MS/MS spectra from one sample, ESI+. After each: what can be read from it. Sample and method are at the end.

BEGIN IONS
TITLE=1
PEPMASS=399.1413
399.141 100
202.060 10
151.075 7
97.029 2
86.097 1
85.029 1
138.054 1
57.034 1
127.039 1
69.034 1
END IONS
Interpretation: Small ions: 127.039 C6H7O3+, 97.029 C5H5O2+, 86.097 C5H12N+, 85.029 C4H5O2+. Formula: undetermined. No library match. Energy setting: 27.5.

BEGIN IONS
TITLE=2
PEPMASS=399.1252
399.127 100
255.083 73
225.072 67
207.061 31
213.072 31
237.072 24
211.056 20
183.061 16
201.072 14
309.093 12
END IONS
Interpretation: Losses from the precursor: C6H10O5 to 237.072. Formula: undetermined. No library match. Energy setting: 27.5.

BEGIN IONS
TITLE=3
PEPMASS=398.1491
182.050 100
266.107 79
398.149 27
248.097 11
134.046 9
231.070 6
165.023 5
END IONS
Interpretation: [M+H]+ of C16H23N5O5S; best candidate, uncertain: 2-Methylthioribosyl-trans-zeatin, CSc1nc(NCC=C(C)CO)c2ncn(C3OC(CO)C(O)C3O)c2n1. Energy setting: 27.5.
Assigned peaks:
  398.149 = C16H24N5O5S+ (precursor)
  266.107 = C11H16N5OS+
  248.097 = C11H14N5S+
  231.070 = C11H11N4S+
  182.050 = C6H8N5S+
  165.023 = C6H5N4S+
  134.046 = C5H4N5+
Chance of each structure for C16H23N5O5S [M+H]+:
  2-Methylthioribosyl-trans-zeatin, CSc1nc(NCC=C(C)CO)c2ncn(C3OC(CO)C(O)C3O)c2n1: 69%
  something else: 31%

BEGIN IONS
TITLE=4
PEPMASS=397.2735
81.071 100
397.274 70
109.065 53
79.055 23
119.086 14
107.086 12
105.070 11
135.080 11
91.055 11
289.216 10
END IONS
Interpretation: Ion C26H37O3+, likely [M+H]+ of C26H36O3; structure open. Energy setting: 27.5.
Assigned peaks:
  397.274 = C26H37O3+ (precursor)
  289.216 = C19H29O2+
  135.080 = C9H11O+
  119.086 = C9H11+
  109.065 = C7H9O+
  107.086 = C8H11+
  105.070 = C8H9+
  91.055 = C7H7+
  81.071 = C6H9+
  79.055 = C6H7+

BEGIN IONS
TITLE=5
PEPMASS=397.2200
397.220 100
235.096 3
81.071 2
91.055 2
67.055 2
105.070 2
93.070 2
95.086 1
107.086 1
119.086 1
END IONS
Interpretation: Small ions: 119.086 C9H11+, 107.086 C8H11+, 105.070 C8H9+, 95.086 C7H11+, 93.070 C7H9+, 91.055 C7H7+. Formula: undetermined. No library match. Energy setting: 27.5.

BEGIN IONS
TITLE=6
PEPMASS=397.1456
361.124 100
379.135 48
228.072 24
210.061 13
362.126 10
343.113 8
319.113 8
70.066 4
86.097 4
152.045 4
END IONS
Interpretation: Losses from the precursor: H2O to 379.135, 2 H2O to 361.124. Formula: undetermined. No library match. Energy setting: 27.5.

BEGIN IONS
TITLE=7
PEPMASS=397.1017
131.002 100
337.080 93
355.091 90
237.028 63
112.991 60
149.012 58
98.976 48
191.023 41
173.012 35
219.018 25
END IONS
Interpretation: Probably not a sample metabolite as such: calcium adduct ion, CaC13H25O11+. Energy setting: 27.5.

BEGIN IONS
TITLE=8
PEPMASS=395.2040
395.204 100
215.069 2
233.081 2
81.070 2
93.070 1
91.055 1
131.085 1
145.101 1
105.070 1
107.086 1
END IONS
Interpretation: Small ions: 145.101 C11H13+, 131.085 C10H11+, 107.086 C8H11+, 105.070 C8H9+, 93.070 C7H9+, 91.055 C7H7+, 81.070 C6H9+. Formula: undetermined. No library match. Energy setting: 27.5.

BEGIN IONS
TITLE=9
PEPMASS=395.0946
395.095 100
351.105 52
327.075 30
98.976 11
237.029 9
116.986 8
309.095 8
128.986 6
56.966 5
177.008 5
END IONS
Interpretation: Ion C16H20NaO10+, likely [M+Na]+ of C16H20O10; structure open. Energy setting: 27.5.

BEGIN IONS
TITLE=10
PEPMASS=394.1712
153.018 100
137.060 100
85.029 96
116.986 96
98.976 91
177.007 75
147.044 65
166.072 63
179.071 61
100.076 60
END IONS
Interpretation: Best ion formula, uncertain: C16H28NO10+. Energy setting: 27.5.
Assigned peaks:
  179.071 = C10H11O3+
  166.072 = C5H12NO5+
  153.018 = C7H5O4+
  147.044 = C9H7O2+
  137.060 = C8H9O2+
  100.076 = C5H10NO+
  85.029 = C4H5O2+

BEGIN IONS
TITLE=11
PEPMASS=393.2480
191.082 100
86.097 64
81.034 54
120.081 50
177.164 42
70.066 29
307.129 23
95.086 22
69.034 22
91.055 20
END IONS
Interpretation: Small ions: 120.081 C8H10N+, 81.034 C5H5O+. Formula: undetermined. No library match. Energy setting: 27.5.

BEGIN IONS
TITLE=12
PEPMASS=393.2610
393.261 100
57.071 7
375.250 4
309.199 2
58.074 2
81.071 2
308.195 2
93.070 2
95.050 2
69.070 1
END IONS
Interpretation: Best ion formula, uncertain: C21H38NaO5+. Energy setting: 27.5.
Assigned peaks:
  393.261 = C21H38NaO5+ (precursor)
  375.250 = C21H36NaO4+
  95.050 = C6H7O+
  93.070 = C7H9+
  81.071 = C6H9+
  69.070 = C5H9+
  57.071 = C4H9+

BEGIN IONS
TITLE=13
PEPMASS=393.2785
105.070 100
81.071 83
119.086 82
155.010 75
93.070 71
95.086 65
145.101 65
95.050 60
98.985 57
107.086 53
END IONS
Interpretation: Small ions: 145.101 C11H13+, 119.086 C9H11+, 107.086 C8H11+, 105.070 C8H9+, 95.050 C6H7O+. Formula: undetermined. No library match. Energy setting: 27.5.

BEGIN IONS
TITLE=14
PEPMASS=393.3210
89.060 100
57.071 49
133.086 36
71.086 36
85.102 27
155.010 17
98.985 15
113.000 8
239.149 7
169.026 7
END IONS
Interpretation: Tentatively 2-[2-[2-[2-(2-undecoxyethoxy)ethoxy]ethoxy]ethoxy]ethanol, CCCCCCCCCCCOCCOCCOCCOCCOCCO or a related isomer (C21H44O6, [M+H]+). Class: Organooxygen compounds. Energy setting: 27.5.
Assigned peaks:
  239.149 = C10H23O6+
  85.102 = C6H13+
  71.086 = C5H11+
  57.071 = C4H9+
Chance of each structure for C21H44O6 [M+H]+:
  2-[2-[2-[2-(2-undecoxyethoxy)ethoxy]ethoxy]ethoxy]ethanol, CCCCCCCCCCCOCCOCCOCCOCCOCCO: 69%
  something else: 31%

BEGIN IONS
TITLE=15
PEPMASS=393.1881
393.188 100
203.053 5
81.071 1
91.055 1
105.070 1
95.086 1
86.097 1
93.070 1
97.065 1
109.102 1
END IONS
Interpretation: Small ions: 105.070 C8H9+, 97.065 C6H9O+, 95.086 C7H11+, 93.070 C7H9+, 91.055 C7H7+, 86.097 C5H12N+. Formula: undetermined. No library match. Energy setting: 27.5.

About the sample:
Species named by the depositors: Indigofera bungeana
Mass spectrometer: Q Exactive
Study: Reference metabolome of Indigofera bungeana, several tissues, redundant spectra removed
